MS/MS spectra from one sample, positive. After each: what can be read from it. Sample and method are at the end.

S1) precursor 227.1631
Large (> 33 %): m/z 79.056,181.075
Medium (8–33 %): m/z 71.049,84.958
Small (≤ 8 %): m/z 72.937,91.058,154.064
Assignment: Ion formula C13H23O3+; adduct and structure open. A better scan would help confirm this. Much of the strong signal is not assigned to this ion. Eluted at 16.6 min.

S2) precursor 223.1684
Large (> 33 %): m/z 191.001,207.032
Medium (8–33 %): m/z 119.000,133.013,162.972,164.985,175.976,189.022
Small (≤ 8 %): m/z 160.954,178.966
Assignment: Ion formula probably C14H23O2+. This spectrum alone may not be enough to confirm it. Much of the strong signal is not assigned to this ion. Eluted at 16.6 min.

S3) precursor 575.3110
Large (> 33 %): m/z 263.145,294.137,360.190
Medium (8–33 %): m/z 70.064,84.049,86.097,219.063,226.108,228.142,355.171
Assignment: Fragments with one fitting formula: 86.097 C5H12N+, 70.064 C4H8N+. Commonly read as 70.064 (proline immonium), though other structures fit. Eluted at 16.6 min.

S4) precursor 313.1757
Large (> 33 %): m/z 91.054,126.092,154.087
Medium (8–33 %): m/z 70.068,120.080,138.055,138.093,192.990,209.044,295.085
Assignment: Ranked ion formulas (unconfirmed): C15H25N2O5+ 0.87. Top candidate: [M+H]+ of C15H24N2O5. Assuming C15H25N2O5+: peaks explained: 154.087 C8H12NO2+, 138.093 C8H12NO+, 138.055 C7H8NO2+, 126.092 C7H12NO+, 120.080 C8H10N+, 91.054 C7H7+. Eluted at 16.7 min.

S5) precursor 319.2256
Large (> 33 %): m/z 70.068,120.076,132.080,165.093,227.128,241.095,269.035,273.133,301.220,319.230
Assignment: Ion formula C20H31O3+; adduct and structure open. Much of the strong signal is not assigned to this ion. Eluted at 16.7 min.

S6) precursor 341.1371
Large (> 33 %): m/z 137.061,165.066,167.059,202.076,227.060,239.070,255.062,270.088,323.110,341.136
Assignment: Ion formula probably C20H21O5+. Eluted at 16.7 min.

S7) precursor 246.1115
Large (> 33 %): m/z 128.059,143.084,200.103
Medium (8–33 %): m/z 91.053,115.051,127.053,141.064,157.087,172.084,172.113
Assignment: Fragments with one fitting formula: 157.087 C8H13O3+. Eluted at 16.7 min.

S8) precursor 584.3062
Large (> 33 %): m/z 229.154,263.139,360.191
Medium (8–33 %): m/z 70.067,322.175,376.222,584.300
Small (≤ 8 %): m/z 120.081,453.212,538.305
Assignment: Ion C30H42N5O7+, likely [M+H]+ of C30H41N5O7; structure open. A better scan would help confirm this. Eluted at 16.7 min.
Peak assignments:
  120.081 = C8H10N+
  263.139 = C14H19N2O3+
  360.191 = C19H26N3O4+
  453.212 = C24H29N4O5+
  538.305 = C29H40N5O5+

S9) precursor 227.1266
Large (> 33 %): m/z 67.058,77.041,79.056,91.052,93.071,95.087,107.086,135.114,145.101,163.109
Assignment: Ion formula C12H19O4+; adduct and structure open. Much of the strong signal is not assigned to this ion. Eluted at 16.7 min.

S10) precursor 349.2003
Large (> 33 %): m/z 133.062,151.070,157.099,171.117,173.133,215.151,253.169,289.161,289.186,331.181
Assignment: Fragments with one fitting formula: 173.133 C13H17+, 171.117 C13H15+. Eluted at 16.7 min.

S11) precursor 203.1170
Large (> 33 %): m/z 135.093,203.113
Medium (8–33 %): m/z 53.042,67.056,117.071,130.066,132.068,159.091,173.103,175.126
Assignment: Fragments with one fitting formula: 130.066 C9H8N+, 117.071 C9H9+. Eluted at 16.7 min.

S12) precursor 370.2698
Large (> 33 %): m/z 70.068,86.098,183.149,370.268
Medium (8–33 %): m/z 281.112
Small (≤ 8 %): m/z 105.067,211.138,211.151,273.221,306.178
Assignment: Ion C19H36N3O4+, likely [M+H]+ of C19H35N3O4; structure open. A better scan would help confirm this. Eluted at 16.7 min.
Peak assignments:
  86.098 = C5H12N+
  183.149 = C10H19N2O+
  370.268 = precursor

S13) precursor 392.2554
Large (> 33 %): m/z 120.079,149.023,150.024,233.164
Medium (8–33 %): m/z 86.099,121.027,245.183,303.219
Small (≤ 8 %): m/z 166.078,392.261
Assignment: Ion C21H34N3O4+, likely [M+H]+ of C21H33N3O4; structure open. A better scan would help confirm this. Eluted at 16.7 min.
Peak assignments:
  121.027 = C5H3N3O+•
  149.023 = C8H5O3+
  233.164 = C14H21N2O+
Chance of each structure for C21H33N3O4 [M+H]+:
  Phe-Leu-Ile, CCC(C)C(NC(=O)C(CC(C)C)NC(=O)C(N)Cc1ccccc1)C(=O)O: 0.04
  Phe-Ile-Leu, CCC(C)C(NC(=O)C(N)Cc1ccccc1)C(=O)NC(CC(C)C)C(=O)O: 0.03
  Ile-Phe-Ile, CCC(C)C(N)C(=O)NC(Cc1ccccc1)C(=O)NC(C(=O)O)C(C)CC: 0.03
  Leu-Phe-Leu, CC(C)CC(N)C(=O)NC(Cc1ccccc1)C(=O)NC(CC(C)C)C(=O)O: 0.03
  something else: 0.87

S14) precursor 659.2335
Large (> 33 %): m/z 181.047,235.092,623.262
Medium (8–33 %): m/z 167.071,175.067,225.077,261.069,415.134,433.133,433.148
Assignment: Ion formula probably C33H39O14+. A better scan would help confirm this. Much of the strong signal is not assigned to this ion. Eluted at 16.8 min.

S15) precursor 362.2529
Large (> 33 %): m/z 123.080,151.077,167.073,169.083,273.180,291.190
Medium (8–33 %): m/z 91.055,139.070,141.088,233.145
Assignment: Ion formula probably C18H36NO6+. A better scan would help confirm this. Much of the strong signal is not assigned to this ion. Eluted at 16.8 min.

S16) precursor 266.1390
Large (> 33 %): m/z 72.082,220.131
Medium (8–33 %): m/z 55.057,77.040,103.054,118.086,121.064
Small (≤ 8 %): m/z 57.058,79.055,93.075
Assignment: Fragments with one fitting formula: 118.086 C5H12NO2+, 103.054 C8H7+, 79.055 C6H7+. Eluted at 16.8 min.

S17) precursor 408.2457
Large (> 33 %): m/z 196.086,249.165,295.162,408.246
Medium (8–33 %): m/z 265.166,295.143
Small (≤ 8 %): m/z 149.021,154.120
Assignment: Ion C19H35N3NaO5+, likely [M+Na]+ of C19H35N3O5; structure open. A better scan would help confirm this. Eluted at 16.8 min.
Peak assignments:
  149.021 = C6H6NaO3+
  154.120 = C7H17NNaO+
  295.162 = C13H24N2NaO4+
  408.246 = precursor

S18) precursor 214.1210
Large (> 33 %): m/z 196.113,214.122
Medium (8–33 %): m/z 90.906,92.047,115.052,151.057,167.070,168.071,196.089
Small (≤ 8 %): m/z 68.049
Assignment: Ion C14H16NO+, likely [M+H]+ of C14H15NO; structure open. A better scan would help confirm this. Eluted at 16.9 min.
Peak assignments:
  68.049 = C4H6N+
  196.113 = C14H14N+
  214.122 = precursor

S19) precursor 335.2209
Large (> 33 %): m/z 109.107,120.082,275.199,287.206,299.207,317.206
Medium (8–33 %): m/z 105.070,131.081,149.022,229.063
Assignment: Losses from the precursor: C2H4O2 to 275.199. Fragments with one fitting formula: 131.081 C5H11N2O2+, 120.082 C8H10N+, 105.070 C8H9+. Commonly read as 120.082 (phenylalanine immonium), though other structures fit. Eluted at 16.9 min.

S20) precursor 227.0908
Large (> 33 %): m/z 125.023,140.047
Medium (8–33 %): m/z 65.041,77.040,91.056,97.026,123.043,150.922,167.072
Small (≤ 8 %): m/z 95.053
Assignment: Ion C11H15O5+, likely [M+H]+ of C11H14O5; structure open. Eluted at 16.9 min.
Peak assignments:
  77.040 = C6H5+
  123.043 = C7H7O2+
  125.023 = C6H5O3+
  140.047 = C7H8O3+•
Chance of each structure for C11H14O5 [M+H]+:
  ethyl 4-hydroxy-3,5-dimethoxybenzoate, CCOC(=O)c1cc(OC)c(O)c(OC)c1: 0.13
  COc1cc(C(=O)CCO)cc(OC)c1O: 0.06
  something else: 0.81

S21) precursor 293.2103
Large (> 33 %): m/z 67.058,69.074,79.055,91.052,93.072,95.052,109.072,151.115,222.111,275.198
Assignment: Fragments with one fitting formula: 79.055 C6H7+. Eluted at 16.9 min.

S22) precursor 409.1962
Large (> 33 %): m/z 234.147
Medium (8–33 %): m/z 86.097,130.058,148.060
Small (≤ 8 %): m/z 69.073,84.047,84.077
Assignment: Fragments with one fitting formula: 86.097 C5H12N+. Commonly read as 86.097 (leucine or isoleucine immonium), though other structures fit. Eluted at 16.9 min.

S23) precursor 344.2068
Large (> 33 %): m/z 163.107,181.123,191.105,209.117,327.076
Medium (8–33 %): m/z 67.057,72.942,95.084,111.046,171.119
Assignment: Fragments with one fitting formula: 163.107 C6H15N2O3+. Eluted at 16.9 min.

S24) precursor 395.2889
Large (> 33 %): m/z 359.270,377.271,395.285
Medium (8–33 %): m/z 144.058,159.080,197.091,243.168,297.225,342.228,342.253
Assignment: Losses from the precursor: 2 H2O to 359.270. Eluted at 16.9 min.

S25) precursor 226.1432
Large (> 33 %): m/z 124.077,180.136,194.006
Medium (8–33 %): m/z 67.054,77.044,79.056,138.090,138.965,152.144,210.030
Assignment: Ion formula probably C12H20NO3+. This spectrum alone may not be enough to confirm it. Much of the strong signal is not assigned to this ion. Eluted at 17.0 min.

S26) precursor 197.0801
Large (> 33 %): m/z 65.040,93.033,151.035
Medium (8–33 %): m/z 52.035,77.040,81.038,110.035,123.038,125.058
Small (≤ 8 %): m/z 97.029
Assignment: Ion formula C10H13O4+; adduct and structure open. A better scan would help confirm this. Eluted at 17.0 min.

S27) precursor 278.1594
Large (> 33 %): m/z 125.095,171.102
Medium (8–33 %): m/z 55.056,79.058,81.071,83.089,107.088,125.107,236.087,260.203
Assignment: Fragments with one fitting formula: 125.107 C7H13N2+, 81.071 C6H9+. Eluted at 17.0 min.

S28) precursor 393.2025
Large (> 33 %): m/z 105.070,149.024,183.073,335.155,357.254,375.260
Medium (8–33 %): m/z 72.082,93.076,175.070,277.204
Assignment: Fragments with one fitting formula: 105.070 C8H9+, 72.082 C4H10N+. Eluted at 17.0 min.

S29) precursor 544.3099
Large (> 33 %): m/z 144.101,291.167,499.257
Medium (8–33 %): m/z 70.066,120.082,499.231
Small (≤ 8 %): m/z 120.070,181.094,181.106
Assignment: Fragments with one fitting formula: 120.082 C8H10N+, 70.066 C4H8N+. Commonly read as 120.082 (phenylalanine immonium), 70.066 (proline immonium), though other structures fit. Eluted at 17.0 min.

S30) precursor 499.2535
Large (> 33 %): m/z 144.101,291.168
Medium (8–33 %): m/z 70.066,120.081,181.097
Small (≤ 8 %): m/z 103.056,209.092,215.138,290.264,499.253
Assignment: Ion C26H35N4O6+, likely [M+H]+ of C26H34N4O6; structure open. Eluted at 17.0 min.
Peak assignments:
  120.081 = C8H10N+
  181.097 = C9H13N2O2+
  291.168 = C11H23N4O5+
  499.253 = precursor
Chance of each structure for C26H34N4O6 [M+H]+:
  CCOC(=O)C1CCCN1C(=O)C(Cc1ccccc1)NC(=O)C1CCCN1C(=O)C1CCC(=O)N1 (in silico): 0.13
  something else: 0.87

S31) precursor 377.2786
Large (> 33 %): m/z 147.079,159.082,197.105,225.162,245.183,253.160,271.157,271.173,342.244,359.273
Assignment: Ion formula C22H37N2O3+; adduct and structure open. Eluted at 17.1 min.

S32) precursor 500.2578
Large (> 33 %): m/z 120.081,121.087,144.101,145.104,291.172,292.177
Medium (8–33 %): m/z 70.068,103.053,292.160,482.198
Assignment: Ion C26H35N4O6+, likely [M+H]+ of C26H34N4O6; structure open. The selected precursor is its M+1 isotope peak. Eluted at 17.1 min.

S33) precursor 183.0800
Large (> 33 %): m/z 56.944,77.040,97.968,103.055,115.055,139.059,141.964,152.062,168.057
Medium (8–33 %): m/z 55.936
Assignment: Ion formula probably C13H11O+. A better scan would help confirm this. Much of the strong signal is not assigned to this ion. Eluted at 17.1 min.

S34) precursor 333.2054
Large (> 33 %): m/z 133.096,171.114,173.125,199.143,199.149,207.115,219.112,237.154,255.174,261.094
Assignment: Unknown. Eluted at 17.1 min.

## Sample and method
Source given for the study: vinegar
Instrument: Agilent 5977B,  TripleTOF5600
Material: commercial vinegar
Project: Comprehensive Metabolomic Comparison of Five Cereal Vinegars Using Non-Targeted and Chemical Isotope Labeling LC-MS Analysis
Accession: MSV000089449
